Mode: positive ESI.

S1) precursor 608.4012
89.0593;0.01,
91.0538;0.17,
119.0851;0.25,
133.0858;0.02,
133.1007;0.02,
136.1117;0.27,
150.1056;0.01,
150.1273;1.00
Low-mass fragments fit 150.1273 C10H16N+, 136.1117 C9H14N+, 119.0851 C9H11+, 91.0538 C7H7+. Formula: undetermined. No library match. tR 222 s.

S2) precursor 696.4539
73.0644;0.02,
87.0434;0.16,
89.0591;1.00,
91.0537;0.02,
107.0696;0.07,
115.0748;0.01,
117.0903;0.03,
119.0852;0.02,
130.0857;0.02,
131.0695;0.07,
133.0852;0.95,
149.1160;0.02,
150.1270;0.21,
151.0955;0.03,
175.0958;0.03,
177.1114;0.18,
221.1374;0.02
Low-mass fragments fit 150.1270 C10H16N+, 133.0852 C6H13O3+, 131.0695 C6H11O3+, 107.0696 C4H11O3+, 89.0591 C4H9O2+, 87.0434 C4H7O2+. Candidate ion formulas, none certain: C34H66NO13+ (score 0.39, explains 97%). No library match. tR 242 s.

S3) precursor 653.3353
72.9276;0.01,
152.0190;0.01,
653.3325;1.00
Ion formula C28H54NaO15+; adduct and structure open. Another ion of the same compound would help confirm this. tR 246 s.

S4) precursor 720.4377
69.0330;0.07 (C4H5O+),
87.0434;0.36 (C4H7O2+),
89.0590;0.99 (C4H9O2+),
99.0432;0.25 (C5H7O2+),
102.1273;0.12 (C6H16N+),
107.0693;0.08 (C4H11O3+),
111.0434;0.21 (C6H7O2+),
125.0591;0.08 (C7H9O2+),
129.0535;0.06 (C6H9O3+),
131.0699;0.09 (C6H11O3+),
133.0852;1.00 (C6H13O3+),
151.0950;0.05 (C6H15O4+),
155.0695;0.30 (C8H11O3+),
173.0796;0.10 (C8H13O4+),
175.0957;0.10 (C8H15O4+),
177.1111;0.18 (C8H17O4+),
199.0963;0.08 (C10H15O4+),
287.1460;0.05
Best ion formula, uncertain: C32H66NO16+. Another ion of the same compound would help confirm this. (p = 0.63). tR 255 s.

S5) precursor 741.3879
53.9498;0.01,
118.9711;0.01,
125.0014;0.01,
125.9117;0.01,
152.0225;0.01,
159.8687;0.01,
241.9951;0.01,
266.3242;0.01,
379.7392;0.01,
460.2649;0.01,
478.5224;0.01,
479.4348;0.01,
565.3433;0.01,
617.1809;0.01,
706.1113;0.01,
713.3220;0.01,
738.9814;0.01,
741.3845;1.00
Best ion formula, uncertain: C32H62NaO17+. Another ion of the same compound would help confirm this. tR 262 s.

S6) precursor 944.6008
64.0385;0.03,
87.0436;0.25 (C4H7O2+),
89.0590;1.00 (C4H9O2+),
102.8948;0.03,
107.0701;0.06 (C4H11O3+),
117.0907;0.06 (C6H13O2+),
131.0697;0.07 (C6H11O3+),
133.0852;0.88 (C6H13O3+),
165.8789;0.03,
175.0970;0.05,
177.1109;0.17 (C8H17O4+),
249.2366;0.03,
276.9959;0.03,
280.6877;0.03,
290.8347;0.03,
408.3645;0.03,
540.3934;0.03,
755.1771;0.03
Best ion formula, uncertain: C42H90NO21+. (p = 0.61). tR 295 s.

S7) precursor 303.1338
53.0713;0.04,
58.9298;0.04,
64.0648;0.05,
67.0732;0.04,
120.9398;0.05,
123.8328;0.04,
126.0811;0.04,
183.0687;0.05,
257.1270;1.00 (C15H17N2O2+),
259.1431;0.06 (C15H19N2O2+),
269.1219;0.07,
274.7424;0.05,
285.1205;0.18,
285.1570;0.07,
291.0172;0.08,
303.1366;0.23
Best ion formula, uncertain: C16H19N2O4+. (p = 0.72). tR 308 s.

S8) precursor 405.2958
142.1225;0.02,
160.1328;0.05 (C8H18NO2+),
216.1588;1.00 (C11H22NO3+),
272.1849;0.04 (C14H26NO4+),
274.2007;0.01,
333.1780;0.03,
387.2352;0.01,
405.2924;0.06 (precursor)
Best ion formula, uncertain: C20H41N2O6+. (p = 0.66). tR 324 s.

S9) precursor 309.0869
225.0757;0.01,
263.0810;0.37 (C16H11N2O2+),
264.0842;0.07,
275.0909;0.01,
281.0915;0.65 (C16H13N2O3+),
282.0946;0.12,
291.1153;0.01,
309.0865;1.00 (precursor)
Likely Flazin, O=C(O)c1cc2c([nH]c3ccccc32)c(-c2ccc(CO)o2)n1 (C17H12N2O4, [M+H]+). (p = 0.76). tR 334 s.
Candidates for C17H12N2O4 [M+H]+, with the chance of each: Flazin, O=C(O)c1cc2c([nH]c3ccccc32)c(-c2ccc(CO)o2)n1, p=76% | something else, p=24%

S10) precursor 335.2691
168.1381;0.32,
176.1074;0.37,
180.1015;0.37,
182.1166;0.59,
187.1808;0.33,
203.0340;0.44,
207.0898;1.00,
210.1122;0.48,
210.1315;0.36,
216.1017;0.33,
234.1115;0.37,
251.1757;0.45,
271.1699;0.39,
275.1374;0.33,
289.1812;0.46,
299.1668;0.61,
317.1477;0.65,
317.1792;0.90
Low-mass fragments fit 168.1381 C10H18NO+. Formula: undetermined. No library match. tR 338 s.

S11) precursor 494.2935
156.0764;0.01,
180.1013;0.02,
325.1537;0.02,
369.1427;0.11,
396.3242;0.31 (C27H42NO+),
414.3347;1.00 (C27H44NO2+),
414.3775;0.01,
439.0755;0.01,
476.2597;0.01,
479.9947;0.02,
494.2998;0.40
Best ion formula, uncertain: C27H44NO5S+. (p = 0.73). tR 344 s.

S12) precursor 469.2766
345.1432;0.01,
345.1804;0.01 (C19H25N2O4+),
451.2650;0.02 (C21H35N6O5+),
452.2675;0.01,
469.2751;1.00 (precursor)
Likely O=C(O)CCCCCNc1nc(NCCCCCC(=O)O)nc(NCCCCCC(=O)O)n1 (C21H36N6O6, [M+H]+). (p = 0.83). tR 345 s.

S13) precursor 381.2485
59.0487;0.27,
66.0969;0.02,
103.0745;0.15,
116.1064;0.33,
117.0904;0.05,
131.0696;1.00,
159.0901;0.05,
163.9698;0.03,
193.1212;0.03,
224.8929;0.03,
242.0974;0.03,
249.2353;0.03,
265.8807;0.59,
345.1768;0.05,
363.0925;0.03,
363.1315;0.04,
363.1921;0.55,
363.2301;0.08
Best ion formula, uncertain: C18H37O8+. tR 348 s.

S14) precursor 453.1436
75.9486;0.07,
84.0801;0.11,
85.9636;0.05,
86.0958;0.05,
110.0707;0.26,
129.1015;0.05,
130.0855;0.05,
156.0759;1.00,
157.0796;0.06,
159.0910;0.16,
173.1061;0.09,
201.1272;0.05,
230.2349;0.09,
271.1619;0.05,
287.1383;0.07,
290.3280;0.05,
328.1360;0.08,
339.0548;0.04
Low-mass fragments fit 173.1061 C11H13N2+, 159.0910 C10H11N2+, 156.0759 C6H10N3O2+, 130.0855 C6H12NO2+, 110.0707 C5H8N3+, 84.0801 C5H10N+. Candidate ion formulas, none certain: C19H25N4O7S+ (score 0.27, explains 65%). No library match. tR 384 s.

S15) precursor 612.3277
168.1011;0.41 (C9H14NO2+),
169.1039;0.13,
293.1851;0.13 (C16H25N2O3+),
294.1888;0.14,
302.1377;0.09 (C17H20NO4+),
326.1366;0.15 (C19H20NO4+),
344.1474;1.00 (C19H22NO5+),
368.2328;0.19,
369.2344;0.10,
427.2141;0.11,
441.2391;0.12,
451.2221;0.11 (C26H31N2O5+),
469.2310;0.32 (C26H33N2O6+),
486.2685;0.11,
493.3124;0.12,
533.3036;0.10,
593.3346;0.12,
594.3207;0.16
Ion C33H46N3O8+, likely [M+H]+ of C33H45N3O8; structure open. (p = 0.77). tR 402 s.

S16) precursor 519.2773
52.9999;0.03,
72.1015;0.03,
79.8763;0.04,
81.8834;0.04,
149.9880;0.04,
150.0672;0.04,
251.0788;0.04,
313.3158;0.03,
447.2541;1.00 (C20H40NaO9+),
448.2563;0.11,
461.2664;0.13,
503.3136;0.04
Ion C23H44NaO11+, likely [M+Na]+ of C23H44O11; structure open. Another ion of the same compound would help confirm this. (p = 0.82). tR 406 s.

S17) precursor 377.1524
192.0799;0.08 (C14H10N+),
193.0835;0.01,
207.0908;0.13 (C14H11N2+),
208.0943;0.02,
258.1015;0.04 (C17H12N3+),
259.1063;0.01,
282.1016;0.01,
294.0782;0.02 (C17H13ClN3+),
324.1480;0.02,
325.1515;0.01,
341.1746;0.12 (C22H21N4+),
342.1802;0.03,
377.1511;1.00 (precursor)
Best ion formula, uncertain: C22H22ClN4+. (p = 0.57). tR 416 s.

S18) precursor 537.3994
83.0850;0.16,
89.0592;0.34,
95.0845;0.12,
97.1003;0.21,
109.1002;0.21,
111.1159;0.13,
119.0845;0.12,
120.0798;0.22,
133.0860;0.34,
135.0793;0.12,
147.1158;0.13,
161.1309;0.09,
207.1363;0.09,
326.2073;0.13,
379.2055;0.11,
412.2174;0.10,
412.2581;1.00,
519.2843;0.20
Best ion formula, uncertain: C31H54NO6+. The selected precursor is its M+1 isotope peak. (p = 0.58). tR 494 s.

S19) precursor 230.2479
58.0648;0.02 (C3H8N+),
101.0050;0.03,
212.2366;0.04 (C14H30N+),
215.0852;0.01,
230.2472;1.00 (precursor)
Ion C14H32NO+, likely [M+H]+ of C14H31NO; structure open. (p = 0.90). tR 526 s.
Candidates for C14H31NO [M+H]+, with the chance of each: 12-(dimethylamino)dodecan-6-ol, CCCCCC(O)CCCCCCN(C)C, p=8% | CCCCCCCCC(CN(C)C)C(C)O (in silico), p=7% | something else, p=85%

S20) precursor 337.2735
67.0537;0.18 (C5H7+),
69.0694;0.19 (C5H9+),
81.0693;0.35 (C6H9+),
83.0849;0.20 (C6H11+),
93.0692;0.11 (C7H9+),
95.0849;0.41 (C7H11+),
97.1005;0.15 (C7H13+),
107.0849;0.10 (C8H11+),
109.1005;0.24 (C8H13+),
119.0848;0.07 (C9H11+),
121.1005;0.12 (C9H13+),
123.1161;0.15 (C9H15+),
133.1005;0.12 (C10H13+),
135.1161;0.09 (C10H15+),
147.1162;0.10 (C11H15+),
161.1317;0.08 (C12H17+),
263.2360;0.07 (C18H31O+),
337.2727;1.00 (precursor)
Tentatively the lipid MG 18:2 (C21H38O4, [M+H-H2O]+). (p = 0.58). tR 535 s.

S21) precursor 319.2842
57.0695;0.10 (C4H9+),
71.0850;0.22 (C5H11+),
81.0691;0.06 (C6H9+),
85.1006;0.21 (C6H13+),
89.0591;1.00,
95.0850;0.08 (C7H11+),
107.0698;0.13 (C4H11O3+),
107.0848;0.07 (C8H11+),
109.1007;0.09 (C8H13+),
133.0853;0.26,
135.1162;0.07 (C10H15+),
147.1160;0.07 (C11H15+),
149.1320;0.08 (C11H17+),
151.0958;0.39 (C6H15O4+),
177.1261;0.07,
273.2209;0.12,
301.1819;0.08,
301.2168;0.28
Likely Triethylene Glycol Monododecyl Ether, CCCCCCCCCCCCOCCOCCOCCO or a close isomer (C18H38O4, [M+H]+). Likely class: Organooxygen compounds. (p = 0.70). tR 545 s.
Candidates for C18H38O4 [M+H]+, with the chance of each: Triethylene Glycol Monododecyl Ether, CCCCCCCCCCCCOCCOCCOCCO, p=28% | something else, p=72%

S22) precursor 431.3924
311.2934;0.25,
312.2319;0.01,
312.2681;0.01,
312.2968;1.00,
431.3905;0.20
Best ion formula, uncertain: C25H52NO4+. The selected precursor is its M+1 isotope peak. tR 577 s.

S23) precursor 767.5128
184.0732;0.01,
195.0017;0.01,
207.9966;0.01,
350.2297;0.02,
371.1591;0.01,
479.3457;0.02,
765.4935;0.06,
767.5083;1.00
Ion formula C37H76NaO14+; adduct and structure open. Another ion of the same compound would help confirm this. tR 579 s.

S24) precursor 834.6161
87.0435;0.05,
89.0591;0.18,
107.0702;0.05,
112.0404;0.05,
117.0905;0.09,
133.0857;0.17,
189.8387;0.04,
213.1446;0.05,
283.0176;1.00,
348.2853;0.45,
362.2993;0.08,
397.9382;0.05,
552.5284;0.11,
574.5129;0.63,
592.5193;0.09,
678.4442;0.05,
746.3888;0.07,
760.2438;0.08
Low-mass fragments fit 133.0857 C6H13O3+, 117.0905 C6H13O2+, 107.0702 C4H11O3+, 89.0591 C4H9O2+. Formula: undetermined. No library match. tR 609 s.

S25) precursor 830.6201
57.0336;0.12 (C3H5O+),
59.0492;0.08 (C3H7O+),
81.0694;0.18 (C6H9+),
97.0642;0.08 (C6H9O+),
99.0798;0.37 (C6H11O+),
101.0956;0.11 (C6H13O+),
115.0746;0.47 (C6H11O2+),
117.0905;0.29 (C6H13O2+),
157.1214;1.00 (C9H17O2+),
159.1383;0.06,
160.9351;0.04,
175.1325;0.06 (C9H19O3+),
184.0727;0.04,
186.9876;0.04,
388.2241;0.06,
443.3257;0.07,
712.9175;0.04,
804.3608;0.04
Best ion formula, uncertain: C42H88NO14+. (p = 0.63). tR 624 s.
Candidates for C42H84O14 [M+NH4]+, with the chance of each: C=CCOCC(C)OCC(C)OCC(C)OCC(C)OCC(C)OCC(C)OCC(C)OCC(C)OCC(C)OCC(C)OCC(C)OCC(C)OCC(C)O (in silico), p=15% | something else, p=85%

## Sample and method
Source given for the study: environmental samples
Instrument: LTQ Orbitrap Elite
Material: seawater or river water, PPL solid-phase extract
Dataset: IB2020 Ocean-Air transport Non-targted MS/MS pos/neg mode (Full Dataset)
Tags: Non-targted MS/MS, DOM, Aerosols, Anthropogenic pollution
